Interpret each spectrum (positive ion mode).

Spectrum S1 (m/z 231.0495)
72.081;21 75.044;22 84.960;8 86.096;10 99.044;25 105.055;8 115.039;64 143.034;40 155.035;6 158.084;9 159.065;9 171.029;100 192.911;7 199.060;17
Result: C9H11O7+; most likely C9H10O7 as [M+H]+. No structure assigned. Retention 94 s.
Chance of each structure for C9H10O7 [M+H]+: dimethyl (2S)-4-methoxy-5-oxo-2H-furan-2,3-dicarboxylate, COC(=O)C1=C(OC)C(=O)OC1C(=O)OC, p=11%; COC(=O)C1=CC(=O)OC1(OC)C(=O)OC (in silico), p=3%; none of these, p=86%
Peaks: m/z 75.044 C3H7O2+ loss of C6H4O5; m/z 99.044 C5H7O2+ loss of C4H4O5; m/z 115.039 C5H7O3+ loss of C4H4O4; m/z 143.034 C6H7O4+ loss of C3H4O3; m/z 155.035 C7H7O4+ loss of C2H4O3; m/z 159.065 C7H11O4+ loss of C2O3; m/z 171.029 C7H7O5+ loss of C2H4O2

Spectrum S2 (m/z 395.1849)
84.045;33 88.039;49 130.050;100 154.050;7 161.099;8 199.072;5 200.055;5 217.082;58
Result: Fragments with one fitting formula: 154.050 C7H8NO3+, 130.050 C5H8NO3+, 88.039 C3H6NO2+, 84.045 C4H6NO+. Often a marker: 84.045 (glutamate or glutamine fragment); isomers are possible. Candidate ion formulas, none certain: C16H31N2O7S+ (94% of fragment height). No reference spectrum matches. Retention 110 s.

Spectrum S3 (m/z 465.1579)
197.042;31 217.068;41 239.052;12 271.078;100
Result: Candidate ion formulas, none certain: C24H25N4O4S+ (100% of fragment height). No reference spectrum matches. Retention 97 s.

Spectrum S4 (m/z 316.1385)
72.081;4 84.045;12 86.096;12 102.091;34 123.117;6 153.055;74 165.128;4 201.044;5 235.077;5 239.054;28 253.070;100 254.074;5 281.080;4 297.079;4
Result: Ion formula probably C14H22NO7+. Retention 104 s.
Peaks: m/z 72.081 C4H10N+; m/z 84.045 C4H6NO+; m/z 86.096 C5H12N+; m/z 102.091 C5H12NO+; m/z 123.117 C9H15+ loss of C5H7NO7; m/z 153.055 C8H9O3+ loss of C6H13NO4; m/z 165.128 C11H17O+ loss of C3H5NO6; m/z 253.070 C12H13O6+ loss of C2H9NO

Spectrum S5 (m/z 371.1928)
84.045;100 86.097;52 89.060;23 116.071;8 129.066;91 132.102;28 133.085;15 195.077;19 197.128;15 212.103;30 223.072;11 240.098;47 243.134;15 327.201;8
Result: C16H27N4O6+; most likely C16H26N4O6 as [M+H]+. No structure assigned. Retention 102 s.
Chance of each structure for C16H26N4O6 [M+H]+: CC(C)CC(NC(=O)C(CCC(N)=O)NC(=O)C1CCC(=O)N1)C(=O)O (in silico), p=9%; CCC(C)C(NC(=O)C(CCC(N)=O)NC(=O)C1CCC(=O)N1)C(=O)O (in silico), p=3%; none of these, p=88%
Peaks: m/z 84.045 C4H6NO+; m/z 86.097 C5H12N+; m/z 89.060 C4H9O2+; m/z 116.071 C5H10NO2+; m/z 129.066 C5H9N2O2+; m/z 132.102 C6H14NO2+; m/z 133.085 C6H13O3+; m/z 195.077 C9H11N2O3+ loss of C7H16N2O3; m/z 197.128 C10H17N2O2+ loss of C6H10N2O4; m/z 212.103 C9H14N3O3+ loss of C7H13NO3; m/z 223.072 C10H11N2O4+ loss of C6H16N2O2; m/z 240.098 C10H14N3O4+ loss of C6H13NO2; m/z 243.134 C11H19N2O4+ loss of C5H8N2O2

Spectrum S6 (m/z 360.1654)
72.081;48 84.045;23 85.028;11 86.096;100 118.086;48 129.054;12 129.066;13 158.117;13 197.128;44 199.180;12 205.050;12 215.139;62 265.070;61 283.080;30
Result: Fragments with one fitting formula: 129.066 C5H9N2O2+, 118.086 C5H12NO2+, 86.096 C5H12N+, 85.028 C4H5O2+, 84.045 C4H6NO+, 72.081 C4H10N+. Often a marker: 86.096 (leucine or isoleucine immonium), 84.045 (glutamate or glutamine fragment); isomers are possible. Formula: undetermined. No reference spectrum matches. Retention 92 s.

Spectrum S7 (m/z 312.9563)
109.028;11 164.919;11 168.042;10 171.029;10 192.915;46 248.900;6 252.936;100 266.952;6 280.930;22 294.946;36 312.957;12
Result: Reads as inorganic or metal-containing ion. Retention 113 s.

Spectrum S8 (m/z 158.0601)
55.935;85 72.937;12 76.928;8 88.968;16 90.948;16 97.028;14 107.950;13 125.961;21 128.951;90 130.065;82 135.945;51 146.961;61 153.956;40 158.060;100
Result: Ion formula probably C10H8NO+. This scan alone may not settle the call. Much of the strong signal is not assigned to this ion. Retention 111 s.

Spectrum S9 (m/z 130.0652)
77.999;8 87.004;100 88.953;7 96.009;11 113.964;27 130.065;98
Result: Ion formula probably C9H8N+. Possibly formed in the source. Much of the strong signal is not assigned to this ion. Retention 108 s.

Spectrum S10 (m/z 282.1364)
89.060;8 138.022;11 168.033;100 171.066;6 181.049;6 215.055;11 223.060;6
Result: Ion formula probably C11H24NO5S+. Another ion of the same compound would help confirm this. Retention 112 s.
Peaks: m/z 89.060 C4H9O2+ loss of C7H15NO3S; m/z 138.022 C3H8NO3S+ loss of C8H16O2; m/z 168.033 C4H10NO4S+ loss of C7H14O; m/z 171.066 C8H11O4+ loss of C3H13NOS

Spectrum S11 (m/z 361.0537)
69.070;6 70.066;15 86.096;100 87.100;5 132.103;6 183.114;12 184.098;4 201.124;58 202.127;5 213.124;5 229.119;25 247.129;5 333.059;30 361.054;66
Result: Losses from the precursor: CO to 333.059. Fragments with one fitting formula: 132.103 C6H14NO2+, 86.096 C5H12N+, 70.066 C4H8N+, 69.070 C5H9+. Often a marker: 86.096 (leucine or isoleucine immonium); isomers are possible. Formula: undetermined. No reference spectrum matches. Retention 116 s.

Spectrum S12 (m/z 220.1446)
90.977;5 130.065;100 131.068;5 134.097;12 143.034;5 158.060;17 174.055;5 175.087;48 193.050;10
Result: Ion formula probably C12H18N3O+. This spectrum alone may not be enough to confirm it. Retention 109 s.
Peaks: m/z 130.065 C9H8N+ loss of C3H10N2O; m/z 134.097 C9H12N+ loss of C3H6N2O; m/z 175.087 C10H11N2O+ loss of C2H7N

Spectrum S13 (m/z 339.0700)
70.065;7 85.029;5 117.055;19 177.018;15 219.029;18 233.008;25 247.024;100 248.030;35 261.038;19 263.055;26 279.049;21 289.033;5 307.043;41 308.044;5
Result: Ion formula probably C15H15O9+. Another ion of the same compound would help confirm this. Retention 99 s.
Peaks: m/z 85.029 C4H5O2+; m/z 117.055 C5H9O3+; m/z 177.018 C9H5O4+ loss of C6H10O5; m/z 219.029 C11H7O5+ loss of C4H8O4; m/z 247.024 C12H7O6+ loss of C3H8O3; m/z 248.030 C12H8O6+•; m/z 261.038 C13H9O6+ loss of C2H6O3; m/z 263.055 C13H11O6+ loss of C2H4O3; m/z 279.049 C13H11O7+ loss of C2H4O2; m/z 289.033 C14H9O7+ loss of CH6O2

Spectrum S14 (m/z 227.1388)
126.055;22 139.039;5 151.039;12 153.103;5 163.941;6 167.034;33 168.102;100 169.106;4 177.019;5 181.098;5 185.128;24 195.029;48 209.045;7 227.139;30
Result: C11H19N2O3+; most likely C11H18N2O3 as [M+H]+. No structure assigned. Retention 95 s.
Peaks: m/z 126.055 C6H8NO2+ loss of C5H11NO; m/z 139.039 C7H7O3+ loss of C4H12N2; m/z 153.103 C8H13N2O+ loss of C3H6O2; m/z 168.102 C9H14NO2+ loss of C2H5NO; m/z 181.098 C9H13N2O2+ loss of C2H6O; m/z 185.128 C9H17N2O2+ loss of C2H2O; m/z 227.139 precursor

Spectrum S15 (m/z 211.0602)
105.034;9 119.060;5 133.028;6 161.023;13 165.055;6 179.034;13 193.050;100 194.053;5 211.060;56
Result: [M+H]+ of C10H10O5; a weak lead is Hydroxyferulic acid, COc1cc(C=CC(=O)O)cc(O)c1O or something close to it. Class: Cinnamic acids and derivatives. Retention 116 s.
Chance of each structure for C10H10O5 [M+H]+: Hydroxyferulic acid, COc1cc(C=CC(=O)O)cc(O)c1O, p=10%; none of these, p=90%
Peaks: m/z 105.034 C7H5O+ loss of C3H6O4; m/z 133.028 C8H5O2+ loss of C2H6O3; m/z 161.023 C9H5O3+ loss of CH6O2; m/z 165.055 C9H9O3+ loss of CH2O2; m/z 179.034 C9H7O4+ loss of CH4O; m/z 193.050 C10H9O4+ loss of H2O; m/z 211.060 precursor

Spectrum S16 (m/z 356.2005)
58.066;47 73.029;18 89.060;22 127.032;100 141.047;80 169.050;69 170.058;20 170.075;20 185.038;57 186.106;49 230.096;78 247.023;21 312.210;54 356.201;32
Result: Fragments with one fitting formula: 89.060 C4H9O2+, 73.029 C3H5O2+, 58.066 C3H8N+. Often a marker: 89.060 (polyethylene glycol unit); isomers are possible. Formula: undetermined. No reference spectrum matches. Retention 116 s.

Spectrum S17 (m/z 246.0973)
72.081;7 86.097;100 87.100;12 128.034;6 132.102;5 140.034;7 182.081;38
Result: Ion formula probably C10H16NO6+. Retention 105 s.
Chance of each structure for C10H15NO6 [M+H]+: CC(C)CC(NC(=O)C1OC1C(=O)O)C(=O)O, p=14%; none of these, p=86%
Peaks: m/z 72.081 C4H10N+ loss of C6H6O6; m/z 86.097 C5H12N+ loss of C5H4O6; m/z 128.034 C5H6NO3+ loss of C5H10O3; m/z 132.102 C6H14NO2+ loss of C4H2O4; m/z 140.034 C6H6NO3+ loss of C4H10O3; m/z 182.081 C9H12NO3+ loss of CH2O2 + H2O

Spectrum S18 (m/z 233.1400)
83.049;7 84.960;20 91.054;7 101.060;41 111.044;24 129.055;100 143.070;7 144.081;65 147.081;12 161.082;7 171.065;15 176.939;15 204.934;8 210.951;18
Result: Fragments with one fitting formula: 144.081 C10H10N+, 143.070 C7H11O3+, 129.055 C6H9O3+, 101.060 C5H9O2+, 83.049 C5H7O+. Formula: undetermined. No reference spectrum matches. Retention 104 s.

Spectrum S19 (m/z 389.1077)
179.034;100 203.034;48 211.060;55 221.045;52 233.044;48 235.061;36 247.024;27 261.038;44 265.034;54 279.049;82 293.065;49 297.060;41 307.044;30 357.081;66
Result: Losses from the precursor: CH4O to 357.081. Candidate ion formulas, none certain: C17H17N4O7+ (100% of fragment height). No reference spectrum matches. Retention 89 s.

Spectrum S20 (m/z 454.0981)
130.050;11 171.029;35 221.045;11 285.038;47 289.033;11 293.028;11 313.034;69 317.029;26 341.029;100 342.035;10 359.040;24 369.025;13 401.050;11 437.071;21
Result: Fragments with one fitting formula: 130.050 C5H8NO3+. Candidate ion formulas, none certain: C20H24NO7S2+ (93% of fragment height). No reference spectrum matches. Retention 90 s.

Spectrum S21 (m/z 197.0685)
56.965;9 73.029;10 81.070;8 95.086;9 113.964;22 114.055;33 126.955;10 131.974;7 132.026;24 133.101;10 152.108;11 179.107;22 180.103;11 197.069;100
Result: Ion formula probably C7H14KN2O2+. Another ion of the same compound would help confirm this. Retention 110 s.

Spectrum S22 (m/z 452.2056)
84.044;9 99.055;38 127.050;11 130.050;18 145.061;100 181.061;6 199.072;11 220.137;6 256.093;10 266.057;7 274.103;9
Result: C18H34N3O8S+; most likely C18H33N3O8S as [M+H]+. No structure assigned. Class: Carboxylic acids and derivatives. Retention 115 s.
Chance of each structure for C18H33N3O8S [M+H]+: CCCCCCCCS(=O)(=O)CC(NC(=O)CCC(N)C(=O)O)C(=O)NCC(=O)O (in silico), p=16%; none of these, p=84%
Peaks: m/z 84.044 C4H6NO+; m/z 99.055 C4H7N2O+; m/z 127.050 C5H7N2O2+; m/z 130.050 C5H8NO3+; m/z 145.061 C5H9N2O3+; m/z 181.061 C8H9N2O3+; m/z 199.072 C8H11N2O4+; m/z 220.137 C10H22NO2S+; m/z 256.093 C10H14N3O5+ loss of C8H20O3S; m/z 274.103 C10H16N3O6+ loss of C8H18O2S

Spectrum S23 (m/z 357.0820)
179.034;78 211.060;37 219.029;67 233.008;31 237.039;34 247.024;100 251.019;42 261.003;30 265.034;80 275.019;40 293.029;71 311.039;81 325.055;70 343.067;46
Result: Formula: undetermined. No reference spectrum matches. Retention 110 s.

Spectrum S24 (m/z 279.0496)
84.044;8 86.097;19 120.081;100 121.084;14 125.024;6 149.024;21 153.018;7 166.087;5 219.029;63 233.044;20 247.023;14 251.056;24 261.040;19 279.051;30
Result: Losses from the precursor: H2O to 261.040, CO to 251.056, CH2O2 to 233.044, C2H4O2 to 219.029. Fragments with one fitting formula: 125.024 C6H5O3+, 84.044 C4H6NO+. Candidate ion formulas, none certain: C10H13N2NaO4P+ (89% of fragment height). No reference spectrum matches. Retention 117 s.

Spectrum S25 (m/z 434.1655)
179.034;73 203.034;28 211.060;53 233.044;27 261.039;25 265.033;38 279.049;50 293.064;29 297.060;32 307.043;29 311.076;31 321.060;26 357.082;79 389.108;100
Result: Losses from the precursor: C2H7N to 389.108. Formula: undetermined. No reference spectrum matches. Retention 90 s.

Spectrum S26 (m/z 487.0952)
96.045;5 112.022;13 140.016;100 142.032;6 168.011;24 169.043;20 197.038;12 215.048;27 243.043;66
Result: Fragments with one fitting formula: 96.045 C5H6NO+. Candidate ion formulas, none certain: C26H19N2O6S+ (92% of fragment height). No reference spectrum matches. Retention 92 s.

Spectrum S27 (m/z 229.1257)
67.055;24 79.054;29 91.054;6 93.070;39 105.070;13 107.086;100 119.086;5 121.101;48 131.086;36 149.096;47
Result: Ion formula probably C12H21O2S+. Retention 109 s.
Peaks: m/z 67.055 C5H7+ loss of C7H14O2S; m/z 79.054 C6H7+ loss of C6H14O2S; m/z 91.054 C7H7+ loss of C5H14O2S; m/z 93.070 C7H9+ loss of C5H12O2S; m/z 105.070 C8H9+ loss of C4H12O2S; m/z 107.086 C8H11+ loss of C4H10O2S; m/z 119.086 C9H11+ loss of C3H10O2S; m/z 121.101 C9H13+ loss of C3H8O2S; m/z 131.086 C10H11+ loss of C2H10O2S; m/z 149.096 C10H13O+ loss of C2H8OS

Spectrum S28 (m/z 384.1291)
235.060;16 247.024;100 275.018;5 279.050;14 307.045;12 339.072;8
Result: Ion formula probably C17H22NO9+. This scan alone may not settle the call. Much of the strong signal is not assigned to this ion. Retention 113 s.

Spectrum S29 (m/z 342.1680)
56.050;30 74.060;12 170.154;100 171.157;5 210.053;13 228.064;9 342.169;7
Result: Ion formula probably C20H24NO4+. This scan alone may not settle the call. Retention 103 s.

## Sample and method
Source given for the study: environmental samples
Instrument: Q Exactive
Preparation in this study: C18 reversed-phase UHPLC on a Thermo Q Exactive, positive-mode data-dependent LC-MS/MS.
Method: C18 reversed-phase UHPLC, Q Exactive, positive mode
Project: EMP 500 Metabolomics
